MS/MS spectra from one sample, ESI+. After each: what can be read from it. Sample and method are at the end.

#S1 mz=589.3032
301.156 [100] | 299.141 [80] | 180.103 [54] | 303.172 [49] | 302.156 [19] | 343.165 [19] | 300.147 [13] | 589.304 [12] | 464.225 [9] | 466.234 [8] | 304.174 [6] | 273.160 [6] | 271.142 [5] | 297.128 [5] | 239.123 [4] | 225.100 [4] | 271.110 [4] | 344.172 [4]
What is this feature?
Likely formula C33H40N4O6 ([M+H]+, ion C33H41N4O6+). Class: Tetrapyrroles and derivatives. (p = 0.92). tR 6.1 min.
Peaks: 180.103 = C10H14NO2+; 239.123 = C8H19N2O6+; 273.160 = C16H21N2O2+; 297.128 = C22H17O+; 299.141 = C17H19N2O3+; 301.156 = C17H21N2O3+; 302.156 = C21H20NO+; 303.172 = C17H23N2O3+; 343.165 = C19H23N2O4+; 464.225 = C31H30NO3+ (C2H11N3O3 lost); 589.304 = precursor
Candidates for C33H40N4O6 [M+H]+, with the chance of each: 30% C=CC1=C(C)C(Cc2[nH]c(Cc3[nH]c(CC4NC(=O)C(C)=C4C=C)c(C)c3CCC(=O)O)c(CCC(=O)O)c2C)NC1=O; 3% C=CC1=C(C)C(Cc2[nH]c(Cc3[nH]c(CC4NC(=O)C(C=C)=C4C)c(C)c3CCC(=O)O)c(CCC(=O)O)c2C)NC1=O (in silico); 67% something else

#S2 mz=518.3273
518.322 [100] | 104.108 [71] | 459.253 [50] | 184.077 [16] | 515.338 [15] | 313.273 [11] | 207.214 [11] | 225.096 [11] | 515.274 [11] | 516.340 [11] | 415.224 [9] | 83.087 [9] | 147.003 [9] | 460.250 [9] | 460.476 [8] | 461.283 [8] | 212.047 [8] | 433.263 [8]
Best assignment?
Tentatively the lipid LPC 18:3 (C26H48NO7P, [M+H]+). This scan alone may not settle the call. (p = 0.55). tR 6.2 min.
Peaks: 83.087 = C6H11+; 104.108 = C5H14NO+; 184.077 = C12H10NO+; 212.047 = C9H11NO3P+; 313.273 = C19H37O3+; 415.224 = C21H36O6P+ (C5H13NO lost); 459.253 = C23H40O7P+ (C3H9N lost); 518.322 = precursor

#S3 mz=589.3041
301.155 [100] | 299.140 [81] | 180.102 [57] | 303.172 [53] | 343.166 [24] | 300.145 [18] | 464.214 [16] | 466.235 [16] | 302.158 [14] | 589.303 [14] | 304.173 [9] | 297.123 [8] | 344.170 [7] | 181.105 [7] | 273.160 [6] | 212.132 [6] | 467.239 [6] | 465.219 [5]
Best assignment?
Likely formula C33H40N4O6 ([M+H]+, ion C33H41N4O6+). Class: Tetrapyrroles and derivatives. (p = 0.92). tR 6.2 min.
Peaks: 180.102 = C10H14NO2+; 273.160 = C16H21N2O2+; 297.123 = C17H17N2O3+; 299.140 = C17H19N2O3+; 301.155 = C17H21N2O3+; 303.172 = C17H23N2O3+; 343.166 = C19H23N2O4+; 589.303 = precursor
Candidates for C33H40N4O6 [M+H]+, with the chance of each: 30% C=CC1=C(C)C(Cc2[nH]c(Cc3[nH]c(CC4NC(=O)C(C)=C4C=C)c(C)c3CCC(=O)O)c(CCC(=O)O)c2C)NC1=O; 3% C=CC1=C(C)C(Cc2[nH]c(Cc3[nH]c(CC4NC(=O)C(C=C)=C4C)c(C)c3CCC(=O)O)c(CCC(=O)O)c2C)NC1=O (in silico); 67% something else

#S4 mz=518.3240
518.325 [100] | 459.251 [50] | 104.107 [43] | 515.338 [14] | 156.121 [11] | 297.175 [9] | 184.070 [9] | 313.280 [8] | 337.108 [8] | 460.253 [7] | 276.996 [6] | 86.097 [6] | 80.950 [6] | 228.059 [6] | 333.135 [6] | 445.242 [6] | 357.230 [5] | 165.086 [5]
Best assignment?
Tentatively the lipid LPC 16:0 (C24H50NO7P, [M+Na]+). (p = 0.64). tR 6.2 min.
Peaks: 86.097 = C5H12N+; 104.107 = C5H14NO+; 459.251 = C21H41NaO7P+ (C3H9N lost); 518.325 = precursor

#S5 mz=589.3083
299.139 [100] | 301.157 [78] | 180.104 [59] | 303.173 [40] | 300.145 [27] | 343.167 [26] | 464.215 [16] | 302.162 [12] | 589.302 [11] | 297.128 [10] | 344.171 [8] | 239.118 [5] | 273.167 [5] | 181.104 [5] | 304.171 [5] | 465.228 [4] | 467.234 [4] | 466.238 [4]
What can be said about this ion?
Likely formula C33H40N4O6 ([M+H]+, ion C33H41N4O6+). Class: Tetrapyrroles and derivatives. (p = 0.90). tR 6.2 min.
Peaks: 239.118 = C15H15N2O+; 297.128 = C22H17O+; 299.139 = C17H19N2O3+; 300.145 = C14H22NO6+; 304.171 = C21H22NO+; 343.167 = C19H23N2O4+; 464.215 = C26H30N3O5+ (C7H11NO lost); 465.228 = C28H33O6+ (C5H8N4 lost); 466.238 = C31H32NO3+ (C2H9N3O3 lost); 467.234 = C30H31N2O3+ (C3H10N2O3 lost); 589.302 = precursor
Candidates for C33H40N4O6 [M+H]+, with the chance of each: 30% C=CC1=C(C)C(Cc2[nH]c(Cc3[nH]c(CC4NC(=O)C(C)=C4C=C)c(C)c3CCC(=O)O)c(CCC(=O)O)c2C)NC1=O; 3% C=CC1=C(C)C(Cc2[nH]c(Cc3[nH]c(CC4NC(=O)C(C=C)=C4C)c(C)c3CCC(=O)O)c(CCC(=O)O)c2C)NC1=O (in silico); 67% something else

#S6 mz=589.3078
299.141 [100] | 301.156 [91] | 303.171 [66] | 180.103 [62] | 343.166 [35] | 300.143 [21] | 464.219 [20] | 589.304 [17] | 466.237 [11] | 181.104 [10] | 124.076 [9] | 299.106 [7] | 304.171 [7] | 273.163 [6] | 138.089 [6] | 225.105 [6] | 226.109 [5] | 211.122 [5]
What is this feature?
Likely formula C33H40N4O6 ([M+H]+, ion C33H41N4O6+). Class: Tetrapyrroles and derivatives. (p = 0.89). tR 6.2 min.
Peaks: 124.076 = C7H10NO+; 138.089 = C3H12N3O3+; 180.103 = C10H14NO2+; 211.122 = C14H15N2+; 226.109 = C11H16NO4+; 273.163 = C21H21+; 299.106 = C21H15O2+; 303.171 = C17H23N2O3+; 304.171 = C21H22NO+; 343.166 = C19H23N2O4+; 589.304 = precursor
Candidates for C33H40N4O6 [M+H]+, with the chance of each: 30% C=CC1=C(C)C(Cc2[nH]c(Cc3[nH]c(CC4NC(=O)C(C)=C4C=C)c(C)c3CCC(=O)O)c(CCC(=O)O)c2C)NC1=O; 3% C=CC1=C(C)C(Cc2[nH]c(Cc3[nH]c(CC4NC(=O)C(C=C)=C4C)c(C)c3CCC(=O)O)c(CCC(=O)O)c2C)NC1=O (in silico); 67% something else

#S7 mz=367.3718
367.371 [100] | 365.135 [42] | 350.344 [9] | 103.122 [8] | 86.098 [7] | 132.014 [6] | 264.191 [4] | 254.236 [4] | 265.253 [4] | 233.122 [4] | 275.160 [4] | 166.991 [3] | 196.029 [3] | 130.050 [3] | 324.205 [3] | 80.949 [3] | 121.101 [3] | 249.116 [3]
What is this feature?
Ion formula probably C23H47N2O+. This scan alone may not settle the call. tR 6.3 min.

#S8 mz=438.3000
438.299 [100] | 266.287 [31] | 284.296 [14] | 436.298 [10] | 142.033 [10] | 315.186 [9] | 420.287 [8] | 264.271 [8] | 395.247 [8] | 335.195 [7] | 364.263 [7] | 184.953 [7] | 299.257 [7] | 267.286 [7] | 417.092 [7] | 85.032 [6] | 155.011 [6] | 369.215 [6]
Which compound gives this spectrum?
Composition C21H45NO6P+; not identified further. This scan alone may not settle the call. tR 6.3 min.

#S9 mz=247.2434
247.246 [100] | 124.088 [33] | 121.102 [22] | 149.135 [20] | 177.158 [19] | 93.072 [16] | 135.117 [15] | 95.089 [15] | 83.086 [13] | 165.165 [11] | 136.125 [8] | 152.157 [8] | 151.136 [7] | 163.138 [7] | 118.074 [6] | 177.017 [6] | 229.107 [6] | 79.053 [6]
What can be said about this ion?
By mass alone: 165.165 C12H21+, 135.117 C10H15+, 121.102 C9H13+, 83.086 C6H11+. tR 6.3 min.

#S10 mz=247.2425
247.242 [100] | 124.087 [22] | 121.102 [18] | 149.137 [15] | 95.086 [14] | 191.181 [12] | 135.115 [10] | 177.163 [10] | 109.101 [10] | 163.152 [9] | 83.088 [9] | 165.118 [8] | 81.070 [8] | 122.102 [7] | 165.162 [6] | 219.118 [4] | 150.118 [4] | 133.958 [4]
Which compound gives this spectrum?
Composition C18H31+; not identified further. This scan alone may not settle the call. tR 6.3 min.

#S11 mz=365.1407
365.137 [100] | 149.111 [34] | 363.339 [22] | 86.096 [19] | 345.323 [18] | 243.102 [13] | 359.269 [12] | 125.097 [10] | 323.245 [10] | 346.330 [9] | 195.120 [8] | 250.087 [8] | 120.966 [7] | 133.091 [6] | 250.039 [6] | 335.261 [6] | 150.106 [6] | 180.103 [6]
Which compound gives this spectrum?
By mass alone: 125.097 C8H13O+, 86.096 C5H12N+. Often a marker: 86.096 (leucine or isoleucine immonium); isomers are possible. tR 6.4 min.

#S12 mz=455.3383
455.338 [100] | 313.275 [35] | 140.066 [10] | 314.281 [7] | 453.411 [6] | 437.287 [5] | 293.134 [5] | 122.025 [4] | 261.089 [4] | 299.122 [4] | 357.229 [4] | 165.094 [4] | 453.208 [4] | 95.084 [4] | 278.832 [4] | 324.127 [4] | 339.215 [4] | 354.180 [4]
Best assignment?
Ion formula probably C24H48NaO6+. This scan alone may not settle the call. tR 6.4 min.

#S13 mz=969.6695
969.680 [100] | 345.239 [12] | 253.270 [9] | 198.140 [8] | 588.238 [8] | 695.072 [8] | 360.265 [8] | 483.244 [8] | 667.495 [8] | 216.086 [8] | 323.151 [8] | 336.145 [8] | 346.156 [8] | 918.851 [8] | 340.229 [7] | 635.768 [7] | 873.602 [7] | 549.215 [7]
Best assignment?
Composition C48H98NaO17+; not identified further. Another ion of the same compound would help confirm this. tR 6.4 min.

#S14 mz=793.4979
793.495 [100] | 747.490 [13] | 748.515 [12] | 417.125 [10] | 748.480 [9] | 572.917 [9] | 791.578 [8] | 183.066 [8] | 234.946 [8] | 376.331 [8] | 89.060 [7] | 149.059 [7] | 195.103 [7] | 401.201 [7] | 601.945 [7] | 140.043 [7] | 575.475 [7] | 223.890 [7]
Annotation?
Ion formula probably C42H75NaO10P+. Another ion of the same compound would help confirm this. tR 6.5 min.

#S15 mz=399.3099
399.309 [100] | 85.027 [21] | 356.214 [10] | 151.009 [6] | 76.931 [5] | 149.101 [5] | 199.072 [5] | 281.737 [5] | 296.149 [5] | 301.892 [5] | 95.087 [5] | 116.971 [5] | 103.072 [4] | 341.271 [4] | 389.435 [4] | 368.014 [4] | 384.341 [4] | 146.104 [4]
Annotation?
Ion formula probably C21H44NaO5+. Another ion of the same compound would help confirm this. tR 6.5 min.

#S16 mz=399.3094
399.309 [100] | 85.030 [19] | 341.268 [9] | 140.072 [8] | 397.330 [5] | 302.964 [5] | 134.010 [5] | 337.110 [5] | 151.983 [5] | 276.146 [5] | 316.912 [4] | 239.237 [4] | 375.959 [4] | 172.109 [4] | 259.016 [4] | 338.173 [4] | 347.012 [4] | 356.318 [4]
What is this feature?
Ion formula probably C21H44NaO5+. Another ion of the same compound would help confirm this. tR 6.5 min.

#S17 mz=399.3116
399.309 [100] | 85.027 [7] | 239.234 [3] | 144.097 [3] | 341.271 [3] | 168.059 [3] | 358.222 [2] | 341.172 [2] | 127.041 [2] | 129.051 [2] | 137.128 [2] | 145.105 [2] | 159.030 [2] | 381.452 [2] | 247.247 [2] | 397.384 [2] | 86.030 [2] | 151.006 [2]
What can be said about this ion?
Ion formula probably C21H44NaO5+. Another ion of the same compound would help confirm this. tR 6.5 min.

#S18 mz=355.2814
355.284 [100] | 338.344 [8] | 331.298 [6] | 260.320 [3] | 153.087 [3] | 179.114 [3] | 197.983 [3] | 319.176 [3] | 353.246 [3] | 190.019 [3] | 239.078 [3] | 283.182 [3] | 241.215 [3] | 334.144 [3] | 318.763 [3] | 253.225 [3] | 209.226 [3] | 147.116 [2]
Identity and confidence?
Ion formula probably C21H39O4+. This scan alone may not settle the call. tR 6.6 min.

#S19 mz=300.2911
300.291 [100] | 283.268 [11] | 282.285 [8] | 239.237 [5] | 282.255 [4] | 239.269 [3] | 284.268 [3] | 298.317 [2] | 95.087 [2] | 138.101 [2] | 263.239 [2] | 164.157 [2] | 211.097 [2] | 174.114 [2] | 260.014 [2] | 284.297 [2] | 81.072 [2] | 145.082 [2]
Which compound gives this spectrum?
Composition C18H38NO2+; not identified further. tR 6.6 min.

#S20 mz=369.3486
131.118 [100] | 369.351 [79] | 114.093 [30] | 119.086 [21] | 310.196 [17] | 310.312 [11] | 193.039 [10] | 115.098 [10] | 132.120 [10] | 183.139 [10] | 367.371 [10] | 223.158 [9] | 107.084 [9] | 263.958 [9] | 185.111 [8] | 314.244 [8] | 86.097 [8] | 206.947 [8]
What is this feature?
Likely formula C22H44N2O2 ([M+H]+, ion C22H45N2O2+). This scan alone may not settle the call. (p = 0.73). tR 6.7 min.
Peaks: 86.097 = C5H12N+; 107.084 = C8H11+; 119.086 = C9H11+; 131.118 = C6H15N2O+; 183.139 = C11H19O2+ (C11H26N2 lost); 310.312 = C20H40NO+ (C2H5NO lost); 369.351 = precursor

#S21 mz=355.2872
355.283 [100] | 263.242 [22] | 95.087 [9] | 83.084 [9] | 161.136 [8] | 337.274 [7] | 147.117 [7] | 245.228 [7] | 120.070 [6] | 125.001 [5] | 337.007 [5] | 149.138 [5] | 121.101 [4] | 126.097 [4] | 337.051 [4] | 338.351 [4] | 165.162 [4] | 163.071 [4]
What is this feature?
Ion formula probably C21H39O4+. tR 6.7 min.

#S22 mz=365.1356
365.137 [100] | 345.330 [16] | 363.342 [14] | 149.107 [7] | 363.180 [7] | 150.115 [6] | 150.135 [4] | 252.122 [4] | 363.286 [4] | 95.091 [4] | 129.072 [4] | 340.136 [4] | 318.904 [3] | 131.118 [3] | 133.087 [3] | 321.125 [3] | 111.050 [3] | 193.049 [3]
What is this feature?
Ion formula probably C20H22NaO5+. Another ion of the same compound would help confirm this. tR 6.7 min.

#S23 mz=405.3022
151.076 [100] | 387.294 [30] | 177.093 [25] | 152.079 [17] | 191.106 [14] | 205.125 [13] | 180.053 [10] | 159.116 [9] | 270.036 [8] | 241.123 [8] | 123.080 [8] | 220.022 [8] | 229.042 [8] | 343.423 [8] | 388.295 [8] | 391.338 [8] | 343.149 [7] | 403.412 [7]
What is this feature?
Ion formula probably C25H41O4+. (p = 0.54). tR 6.7 min.
Peaks: 123.080 = C8H11O+; 151.076 = C9H11O2+; 159.116 = C12H15+; 191.106 = C12H15O2+
Candidates for C25H40O4 [M+H]+, with the chance of each: 15% 11'-Carboxy-gamma-chromanol, Cc1c(O)cc2c(c1C)OC(C)(CCCC(C)CCCC(C)CCC(=O)O)CC2; 85% something else

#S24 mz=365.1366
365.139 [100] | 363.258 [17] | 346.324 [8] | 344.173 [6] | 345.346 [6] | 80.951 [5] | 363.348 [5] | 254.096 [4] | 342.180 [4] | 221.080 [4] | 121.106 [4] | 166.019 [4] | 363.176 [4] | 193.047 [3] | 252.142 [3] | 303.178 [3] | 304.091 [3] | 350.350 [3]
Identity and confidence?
Composition C20H22NaO5+; not identified further. Another ion of the same compound would help confirm this. tR 6.7 min.

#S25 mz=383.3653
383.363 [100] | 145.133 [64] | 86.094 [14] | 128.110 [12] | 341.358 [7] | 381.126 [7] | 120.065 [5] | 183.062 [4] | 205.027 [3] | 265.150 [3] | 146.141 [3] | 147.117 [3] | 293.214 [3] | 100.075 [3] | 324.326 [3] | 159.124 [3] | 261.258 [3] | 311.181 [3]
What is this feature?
Likely formula C23H46N2O2 ([M+H]+, ion C23H47N2O2+). This scan alone may not settle the call. (p = 0.76). tR 6.8 min.
Peaks: 100.075 = C5H10NO+; 145.133 = C7H17N2O+; 147.117 = C11H15+; 324.326 = C21H42NO+ (C2H5NO lost); 383.363 = precursor
Candidates for C23H46N2O2 [M+H]+, with the chance of each: 9% CCCCCCCCCCCCCCCC(=O)NCCCCCNC(C)=O (in silico); 91% something else

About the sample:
Organism: Homo sapiens
Instrument: impact
Extract: ethanol-water (9:1)
Method: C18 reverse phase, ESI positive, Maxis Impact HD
Time: day 0
Material: feces
Clinical group: healthy
Dataset: Malawi Legume Study
Repository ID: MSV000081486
